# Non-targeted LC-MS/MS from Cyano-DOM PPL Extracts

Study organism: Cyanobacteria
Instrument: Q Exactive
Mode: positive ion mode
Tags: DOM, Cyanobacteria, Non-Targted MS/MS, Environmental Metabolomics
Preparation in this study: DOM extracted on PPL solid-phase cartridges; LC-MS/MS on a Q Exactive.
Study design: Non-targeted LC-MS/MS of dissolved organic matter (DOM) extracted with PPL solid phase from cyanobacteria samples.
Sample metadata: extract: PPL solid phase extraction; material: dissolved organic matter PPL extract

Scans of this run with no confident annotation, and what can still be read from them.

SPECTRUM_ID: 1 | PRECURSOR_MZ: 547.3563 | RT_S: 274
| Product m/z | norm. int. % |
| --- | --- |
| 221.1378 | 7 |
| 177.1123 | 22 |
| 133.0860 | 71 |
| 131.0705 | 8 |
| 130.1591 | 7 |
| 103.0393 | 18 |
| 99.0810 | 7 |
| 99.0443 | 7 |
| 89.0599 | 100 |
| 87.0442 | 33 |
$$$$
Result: Small ions: 133.0860 C6H13O3+, 131.0705 C6H11O3+, 130.1591 C8H20N+, 103.0393 C4H7O3+, 99.0810 C6H11O+, 99.0443 C5H7O2+, 89.0599 C4H9O2+, 87.0442 C4H7O2+. Formula: undetermined. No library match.

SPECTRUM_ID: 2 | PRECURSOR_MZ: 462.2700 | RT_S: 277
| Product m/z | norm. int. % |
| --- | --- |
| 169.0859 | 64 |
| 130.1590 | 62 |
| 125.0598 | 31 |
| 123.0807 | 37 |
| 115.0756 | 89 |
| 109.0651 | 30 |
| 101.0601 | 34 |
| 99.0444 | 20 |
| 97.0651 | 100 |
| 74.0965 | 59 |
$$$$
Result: Tentative formulas, best first: C22H40NO9+ (100% of fragment height); C26H40NO4S+ (96% of fragment height). Assuming C22H40NO9+: assigned ions: 169.0859 C9H13O3+, 125.0598 C7H9O2+, 123.0807 C8H11O+, 115.0756 C6H11O2+, 109.0651 C7H9O+, 101.0601 C5H9O2+, 99.0444 C5H7O2+, 97.0651 C6H9O+. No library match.

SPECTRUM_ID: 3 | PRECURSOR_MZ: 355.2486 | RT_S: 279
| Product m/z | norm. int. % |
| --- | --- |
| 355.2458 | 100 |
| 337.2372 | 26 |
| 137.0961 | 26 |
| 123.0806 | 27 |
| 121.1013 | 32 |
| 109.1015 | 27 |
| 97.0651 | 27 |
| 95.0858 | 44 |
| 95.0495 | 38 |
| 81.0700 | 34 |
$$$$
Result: Neutral losses: H2O to 337.2372. Small ions: 137.0961 C9H13O+, 123.0806 C8H11O+, 121.1013 C9H13+, 109.1015 C8H13+, 97.0651 C6H9O+, 95.0858 C7H11+, 95.0495 C6H7O+, 81.0700 C6H9+. Formula: undetermined. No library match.

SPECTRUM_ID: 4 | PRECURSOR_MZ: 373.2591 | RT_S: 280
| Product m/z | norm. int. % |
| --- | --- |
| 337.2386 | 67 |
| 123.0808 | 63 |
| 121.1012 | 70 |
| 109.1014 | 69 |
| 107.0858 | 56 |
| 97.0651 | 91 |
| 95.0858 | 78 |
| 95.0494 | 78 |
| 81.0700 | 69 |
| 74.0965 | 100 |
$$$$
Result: C20H37O6+; most likely C20H36O6 as [M+H]+. No structure assigned. Estimated probability 0.83.
Fragment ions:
  m/z 337.2386 C20H33O4+ (2 H2O lost)
  m/z 123.0808 C8H11O+
  m/z 121.1012 C9H13+
  m/z 109.1014 C8H13+
  m/z 107.0858 C8H11+
  m/z 97.0651 C6H9O+
  m/z 95.0858 C7H11+
  m/z 95.0494 C6H7O+
  m/z 81.0700 C6H9+

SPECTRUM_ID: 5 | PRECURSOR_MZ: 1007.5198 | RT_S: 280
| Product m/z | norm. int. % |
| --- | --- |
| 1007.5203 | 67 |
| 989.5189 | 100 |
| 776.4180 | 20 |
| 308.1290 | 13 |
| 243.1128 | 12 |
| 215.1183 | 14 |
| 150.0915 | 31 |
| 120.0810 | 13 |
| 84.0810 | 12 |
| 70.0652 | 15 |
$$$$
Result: Ion formula probably C49H71N10O13+. Estimated probability 0.82.
Fragment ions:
  m/z 1007.5203 C49H71N10O13+ (precursor)
  m/z 308.1290 C19H18NO3+
  m/z 243.1128 C14H15N2O2+
  m/z 215.1183 C13H15N2O+
  m/z 150.0915 C9H12NO+
  m/z 120.0810 C8H10N+
  m/z 84.0810 C5H10N+
  m/z 70.0652 C4H8N+

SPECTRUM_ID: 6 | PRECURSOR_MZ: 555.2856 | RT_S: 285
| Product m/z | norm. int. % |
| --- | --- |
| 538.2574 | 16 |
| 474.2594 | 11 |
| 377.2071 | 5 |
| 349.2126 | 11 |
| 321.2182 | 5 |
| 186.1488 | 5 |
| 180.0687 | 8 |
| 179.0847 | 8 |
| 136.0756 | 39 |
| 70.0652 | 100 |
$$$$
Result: Ion formula probably C26H43N4O7S+. Estimated probability 0.90.
Fragment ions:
  m/z 538.2574 C26H40N3O7S+ (NH3 lost)
  m/z 474.2594 C25H36N3O6+ (CH7NOS lost)
  m/z 377.2071 C20H29N2O5+
  m/z 349.2126 C19H29N2O4+
  m/z 321.2182 C18H29N2O3+
  m/z 186.1488 C10H20NO2+
  m/z 180.0687 C6H14NO3S+
  m/z 136.0756 C8H10NO+
  m/z 70.0652 C4H8N+

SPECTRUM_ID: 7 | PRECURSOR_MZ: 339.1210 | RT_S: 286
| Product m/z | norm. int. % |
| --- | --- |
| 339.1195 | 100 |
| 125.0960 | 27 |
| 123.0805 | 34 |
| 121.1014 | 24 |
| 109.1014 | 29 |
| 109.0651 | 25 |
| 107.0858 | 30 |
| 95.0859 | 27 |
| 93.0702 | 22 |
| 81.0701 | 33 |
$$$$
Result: C15H24KO6+; most likely C15H24O6 as [M+K]+. No structure assigned. Estimated probability 0.79.
Fragment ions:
  m/z 339.1195 C15H24KO6+ (precursor)
  m/z 125.0960 C8H13O+
  m/z 123.0805 C8H11O+
  m/z 121.1014 C9H13+
  m/z 109.1014 C8H13+
  m/z 109.0651 C7H9O+
  m/z 107.0858 C8H11+
  m/z 95.0859 C7H11+
  m/z 93.0702 C7H9+
  m/z 81.0701 C6H9+

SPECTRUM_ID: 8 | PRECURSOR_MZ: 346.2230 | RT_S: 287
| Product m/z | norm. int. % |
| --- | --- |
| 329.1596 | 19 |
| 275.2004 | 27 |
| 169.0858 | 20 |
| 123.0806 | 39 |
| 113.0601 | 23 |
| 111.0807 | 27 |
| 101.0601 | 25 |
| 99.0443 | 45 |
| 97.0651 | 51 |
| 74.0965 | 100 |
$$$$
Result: Ion formula probably C17H32NO6+. A better scan would help confirm this. Estimated probability 0.78.
Fragment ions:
  m/z 169.0858 C9H13O3+
  m/z 123.0806 C8H11O+
  m/z 113.0601 C6H9O2+
  m/z 111.0807 C7H11O+
  m/z 101.0601 C5H9O2+
  m/z 99.0443 C5H7O2+
  m/z 97.0651 C6H9O+

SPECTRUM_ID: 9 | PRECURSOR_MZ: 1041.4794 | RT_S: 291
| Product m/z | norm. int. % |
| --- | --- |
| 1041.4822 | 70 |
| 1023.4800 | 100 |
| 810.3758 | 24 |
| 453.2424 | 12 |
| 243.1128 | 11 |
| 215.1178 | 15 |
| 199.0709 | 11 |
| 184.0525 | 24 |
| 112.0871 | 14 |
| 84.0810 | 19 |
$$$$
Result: Composition C49H70ClN10O13+; not identified further. Estimated probability 0.91.
Fragment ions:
  m/z 1041.4822 C49H70ClN10O13+ (precursor)
  m/z 215.1178 C13H15N2O+
  m/z 184.0525 C9H11ClNO+
  m/z 112.0871 C5H10N3+
  m/z 84.0810 C5H10N+

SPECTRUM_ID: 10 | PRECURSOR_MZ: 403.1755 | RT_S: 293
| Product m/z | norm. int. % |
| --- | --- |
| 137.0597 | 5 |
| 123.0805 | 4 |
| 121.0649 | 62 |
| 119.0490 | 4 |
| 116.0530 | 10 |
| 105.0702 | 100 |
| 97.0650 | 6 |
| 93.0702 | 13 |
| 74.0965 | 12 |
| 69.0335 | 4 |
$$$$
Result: C22H27O7+; most likely C22H26O7 as [M+H]+. No structure assigned. Estimated probability 0.84.
Fragment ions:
  m/z 137.0597 C8H9O2+
  m/z 123.0805 C8H11O+
  m/z 121.0649 C8H9O+
  m/z 105.0702 C8H9+
  m/z 97.0650 C6H9O+
  m/z 93.0702 C7H9+
  m/z 69.0335 C4H5O+

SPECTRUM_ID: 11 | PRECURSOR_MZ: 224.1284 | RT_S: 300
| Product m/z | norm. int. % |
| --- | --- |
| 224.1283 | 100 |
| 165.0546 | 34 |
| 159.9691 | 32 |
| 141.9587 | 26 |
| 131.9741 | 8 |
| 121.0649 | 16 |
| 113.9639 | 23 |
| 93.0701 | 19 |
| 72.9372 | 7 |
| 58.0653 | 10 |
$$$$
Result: Composition C12H18NO3+; not identified further. A better scan would help confirm this.

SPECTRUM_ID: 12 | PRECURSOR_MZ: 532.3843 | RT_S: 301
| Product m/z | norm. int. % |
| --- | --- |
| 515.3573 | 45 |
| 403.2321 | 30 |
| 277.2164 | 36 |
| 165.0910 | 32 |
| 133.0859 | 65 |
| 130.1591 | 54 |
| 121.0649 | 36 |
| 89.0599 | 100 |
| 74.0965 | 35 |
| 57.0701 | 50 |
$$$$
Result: Ion formula probably C28H54NO8+. Estimated probability 0.83.
Fragment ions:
  m/z 515.3573 C28H51O8+ (NH3 lost)
  m/z 403.2321 C20H35O8+
  m/z 277.2164 C18H29O2+
  m/z 165.0910 C10H13O2+
  m/z 121.0649 C8H9O+
  m/z 57.0701 C4H9+

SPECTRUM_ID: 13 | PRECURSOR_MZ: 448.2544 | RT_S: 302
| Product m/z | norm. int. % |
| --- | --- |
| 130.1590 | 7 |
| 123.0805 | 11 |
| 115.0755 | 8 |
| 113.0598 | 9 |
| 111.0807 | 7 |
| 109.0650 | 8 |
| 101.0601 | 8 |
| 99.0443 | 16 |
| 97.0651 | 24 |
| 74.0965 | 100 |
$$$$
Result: Ion formula probably C21H38NO9+. This ion alone may not settle the call. Estimated probability 0.86.
Fragment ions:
  m/z 130.1590 C8H20N+
  m/z 123.0805 C8H11O+
  m/z 115.0755 C6H11O2+
  m/z 113.0598 C6H9O2+
  m/z 111.0807 C7H11O+
  m/z 109.0650 C7H9O+
  m/z 101.0601 C5H9O2+
  m/z 99.0443 C5H7O2+
  m/z 97.0651 C6H9O+
  m/z 74.0965 C4H12N+

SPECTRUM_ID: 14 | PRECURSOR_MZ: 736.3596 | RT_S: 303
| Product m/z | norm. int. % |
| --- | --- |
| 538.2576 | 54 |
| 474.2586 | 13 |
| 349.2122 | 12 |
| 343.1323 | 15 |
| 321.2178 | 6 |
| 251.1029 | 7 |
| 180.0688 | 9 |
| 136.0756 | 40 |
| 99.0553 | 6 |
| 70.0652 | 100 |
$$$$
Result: Ion formula probably C35H54N5O10S+. Estimated probability 0.65.
Fragment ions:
  m/z 349.2122 C19H29N2O4+
  m/z 321.2178 C18H29N2O3+
  m/z 251.1029 C12H15N2O4+
  m/z 180.0688 C6H14NO3S+
  m/z 136.0756 C8H10NO+
  m/z 99.0553 C4H7N2O+
  m/z 70.0652 C4H8N+

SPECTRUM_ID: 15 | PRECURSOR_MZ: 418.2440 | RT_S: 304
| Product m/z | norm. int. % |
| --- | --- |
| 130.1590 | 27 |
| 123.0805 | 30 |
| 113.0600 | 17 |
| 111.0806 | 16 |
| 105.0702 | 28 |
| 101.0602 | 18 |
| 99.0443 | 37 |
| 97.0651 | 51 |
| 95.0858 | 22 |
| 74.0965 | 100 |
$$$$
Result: Ion formula probably C20H36NO8+. Estimated probability 0.80.
Fragment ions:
  m/z 123.0805 C8H11O+
  m/z 113.0600 C6H9O2+
  m/z 111.0806 C7H11O+
  m/z 105.0702 C8H9+
  m/z 101.0602 C5H9O2+
  m/z 99.0443 C5H7O2+
  m/z 97.0651 C6H9O+
  m/z 95.0858 C7H11+
